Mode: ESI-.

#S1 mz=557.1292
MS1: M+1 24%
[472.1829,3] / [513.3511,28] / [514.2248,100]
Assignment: Best ion formula, uncertain: C27H25O13-. This scan alone may not settle the call. Some main peaks are unassigned, so the spectrum may be mixed. Observed at 56.9 min. Collision energy 35.

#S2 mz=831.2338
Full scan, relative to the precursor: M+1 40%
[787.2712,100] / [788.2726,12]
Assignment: Best ion formula, uncertain: C39H43O20-. This scan alone may not settle the call. Some main peaks are unassigned, so the spectrum may be mixed. Observed at 57.1 min. Collision energy 35.

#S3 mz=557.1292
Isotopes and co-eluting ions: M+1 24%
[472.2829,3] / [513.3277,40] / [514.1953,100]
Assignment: Best ion formula, uncertain: C27H25O13-. This scan alone may not settle the call. Some main peaks are unassigned, so the spectrum may be mixed. Observed at 57.0 min. Collision energy 35.

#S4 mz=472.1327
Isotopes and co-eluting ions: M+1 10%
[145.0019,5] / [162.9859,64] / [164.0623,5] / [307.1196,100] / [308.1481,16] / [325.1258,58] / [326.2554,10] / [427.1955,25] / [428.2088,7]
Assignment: Best ion formula, uncertain: C24H23O10-. The selected precursor is its M+1 isotope peak. Observed at 57.1 min. Collision energy 35.

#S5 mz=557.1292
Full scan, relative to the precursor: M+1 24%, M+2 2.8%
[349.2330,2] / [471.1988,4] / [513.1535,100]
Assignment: Best ion formula, uncertain: C27H25O13-. This scan alone may not settle the call. Some main peaks are unassigned, so the spectrum may be mixed. Observed at 57.1 min. Collision energy 35.

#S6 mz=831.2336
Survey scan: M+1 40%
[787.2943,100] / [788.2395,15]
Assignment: Best ion formula, uncertain: C39H43O20-. This scan alone may not settle the call. Some main peaks are unassigned, so the spectrum may be mixed. Observed at 57.1 min. Collision energy 35.

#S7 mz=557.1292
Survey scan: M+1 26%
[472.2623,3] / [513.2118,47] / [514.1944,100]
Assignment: Best ion formula, uncertain: C27H25O13-. This scan alone may not settle the call. Some main peaks are unassigned, so the spectrum may be mixed. Observed at 57.1 min. Collision energy 35.

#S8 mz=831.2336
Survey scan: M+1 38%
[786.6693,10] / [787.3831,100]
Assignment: Best ion formula, uncertain: C39H43O20-. This scan alone may not settle the call. Some main peaks are unassigned, so the spectrum may be mixed. Observed at 57.2 min. Collision energy 35.

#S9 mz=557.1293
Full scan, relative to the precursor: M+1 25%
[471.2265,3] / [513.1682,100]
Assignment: Best ion formula, uncertain: C27H25O13-. This scan alone may not settle the call. Some main peaks are unassigned, so the spectrum may be mixed. Observed at 57.0 min. Collision energy 35.

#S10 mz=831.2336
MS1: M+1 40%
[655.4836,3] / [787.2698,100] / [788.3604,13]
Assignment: Best ion formula, uncertain: C39H43O20-. This scan alone may not settle the call. Some main peaks are unassigned, so the spectrum may be mixed. Observed at 57.1 min. Collision energy 35.

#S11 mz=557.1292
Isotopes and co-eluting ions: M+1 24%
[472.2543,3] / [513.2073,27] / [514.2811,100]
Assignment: Best ion formula, uncertain: C27H25O13-. This scan alone may not settle the call. Some main peaks are unassigned, so the spectrum may be mixed. Observed at 57.0 min. Collision energy 35.

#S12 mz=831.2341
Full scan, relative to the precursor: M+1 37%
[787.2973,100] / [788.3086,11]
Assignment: Best ion formula, uncertain: C39H43O20-. This scan alone may not settle the call. Some main peaks are unassigned, so the spectrum may be mixed. Observed at 57.0 min. Collision energy 35.

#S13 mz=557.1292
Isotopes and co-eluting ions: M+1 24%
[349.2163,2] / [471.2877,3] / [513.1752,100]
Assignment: Best ion formula, uncertain: C27H25O13-. This scan alone may not settle the call. Some main peaks are unassigned, so the spectrum may be mixed. Observed at 56.9 min. Collision energy 35.

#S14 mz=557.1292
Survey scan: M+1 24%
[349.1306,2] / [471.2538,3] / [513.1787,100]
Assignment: Best ion formula, uncertain: C27H25O13-. This scan alone may not settle the call. Some main peaks are unassigned, so the spectrum may be mixed. Observed at 57.0 min. Collision energy 35.

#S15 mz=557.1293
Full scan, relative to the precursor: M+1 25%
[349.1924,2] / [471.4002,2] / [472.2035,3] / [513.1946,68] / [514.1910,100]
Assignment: Best ion formula, uncertain: C27H25O13-. This scan alone may not settle the call. Some main peaks are unassigned, so the spectrum may be mixed. Observed at 57.0 min. Collision energy 35.

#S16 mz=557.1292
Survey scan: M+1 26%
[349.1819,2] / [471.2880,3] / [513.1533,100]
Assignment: Best ion formula, uncertain: C27H25O13-. This scan alone may not settle the call. Some main peaks are unassigned, so the spectrum may be mixed. Observed at 57.0 min. Collision energy 35.

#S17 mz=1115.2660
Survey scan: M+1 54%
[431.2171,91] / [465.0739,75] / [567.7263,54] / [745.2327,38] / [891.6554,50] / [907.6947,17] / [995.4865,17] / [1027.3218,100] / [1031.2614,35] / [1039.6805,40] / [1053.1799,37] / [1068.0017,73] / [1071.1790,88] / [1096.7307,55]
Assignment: Best ion formula, uncertain: C54H51O26-. This ion alone may not settle the call. Some main peaks are unassigned, so the spectrum may be mixed. Observed at 56.9 min. Collision energy 35.

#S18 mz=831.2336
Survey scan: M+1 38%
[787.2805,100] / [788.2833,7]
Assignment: Best ion formula, uncertain: C39H43O20-. This scan alone may not settle the call. Some main peaks are unassigned, so the spectrum may be mixed. Observed at 57.2 min. Collision energy 35.

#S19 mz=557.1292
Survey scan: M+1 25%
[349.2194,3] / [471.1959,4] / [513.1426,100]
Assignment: Ion C27H25O13-, likely [M-H]- of C27H26O13; structure open. This scan alone may not settle the call. Observed at 57.1 min. Collision energy 35.
Fragment ions: 513.1426: C26H25O11- (CO2 lost)

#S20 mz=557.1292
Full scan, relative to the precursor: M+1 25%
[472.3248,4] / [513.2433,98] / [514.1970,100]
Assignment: Best ion formula, uncertain: C27H25O13-. This scan alone may not settle the call. Some main peaks are unassigned, so the spectrum may be mixed. Observed at 57.1 min. Collision energy 35.

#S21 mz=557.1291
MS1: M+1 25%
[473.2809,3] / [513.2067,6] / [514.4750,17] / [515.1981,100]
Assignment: Best ion formula, uncertain: C27H25O13-. This scan alone may not settle the call. Some main peaks are unassigned, so the spectrum may be mixed. Observed at 56.9 min. Collision energy 35.

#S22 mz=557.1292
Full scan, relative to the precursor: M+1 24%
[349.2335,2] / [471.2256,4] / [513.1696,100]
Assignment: Best ion formula, uncertain: C27H25O13-. This scan alone may not settle the call. Some main peaks are unassigned, so the spectrum may be mixed. Observed at 57.1 min. Collision energy 35.

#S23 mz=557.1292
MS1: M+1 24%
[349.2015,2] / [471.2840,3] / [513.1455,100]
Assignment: Best ion formula, uncertain: C27H25O13-. This scan alone may not settle the call. Observed at 56.9 min. Collision energy 35.

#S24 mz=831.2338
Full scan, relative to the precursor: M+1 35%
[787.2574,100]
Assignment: Best ion formula, uncertain: C39H43O20-. This scan alone may not settle the call. Some main peaks are unassigned, so the spectrum may be mixed. Observed at 57.0 min. Collision energy 35.

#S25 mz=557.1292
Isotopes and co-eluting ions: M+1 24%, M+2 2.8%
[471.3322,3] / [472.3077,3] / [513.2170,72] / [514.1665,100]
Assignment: Best ion formula, uncertain: C27H25O13-. This scan alone may not settle the call. Some main peaks are unassigned, so the spectrum may be mixed. Observed at 57.1 min. Collision energy 35.

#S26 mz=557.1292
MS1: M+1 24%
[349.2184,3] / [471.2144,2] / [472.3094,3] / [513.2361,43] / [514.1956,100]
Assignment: Best ion formula, uncertain: C27H25O13-. This scan alone may not settle the call. Some main peaks are unassigned, so the spectrum may be mixed. Observed at 57.1 min. Collision energy 35.

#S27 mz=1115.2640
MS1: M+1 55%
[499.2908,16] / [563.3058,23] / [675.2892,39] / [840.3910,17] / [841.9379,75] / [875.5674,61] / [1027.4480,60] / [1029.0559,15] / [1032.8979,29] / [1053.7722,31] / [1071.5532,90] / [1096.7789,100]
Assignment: Best ion formula, uncertain: C54H51O26-. This ion alone may not settle the call. Some main peaks are unassigned, so the spectrum may be mixed. Observed at 56.9 min. Collision energy 35.

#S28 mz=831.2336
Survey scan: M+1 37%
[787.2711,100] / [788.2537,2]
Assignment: Best ion formula, uncertain: C39H43O20-. This scan alone may not settle the call. Some main peaks are unassigned, so the spectrum may be mixed. Observed at 57.0 min. Collision energy 35.

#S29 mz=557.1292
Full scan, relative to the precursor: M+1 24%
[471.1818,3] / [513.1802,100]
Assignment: Best ion formula, uncertain: C27H25O13-. This scan alone may not settle the call. Some main peaks are unassigned, so the spectrum may be mixed. Observed at 57.2 min. Collision energy 35.

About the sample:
Listed for the study as a whole: Petroselinum crispum, blank sample
Mass spectrometer: LTQ-FT (Thermo Fisher Scientific)
Sample: organism: Petroselinum crispum; tissue: shoot; cultivar: Paramount; treatment: cultivation shelf grown
Dataset: LC-MS analysis of parsley
